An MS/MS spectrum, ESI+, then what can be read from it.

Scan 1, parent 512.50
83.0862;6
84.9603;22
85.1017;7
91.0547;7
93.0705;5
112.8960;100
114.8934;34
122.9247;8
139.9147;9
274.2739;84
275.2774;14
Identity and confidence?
Likely inorganic or metal-containing ion. This scan alone may not settle the call. Eluted at 10.7 min.

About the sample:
Organism listed for the study: Water
Material: drinking water passive sampler extract
Method: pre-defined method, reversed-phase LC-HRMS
Tags: Network
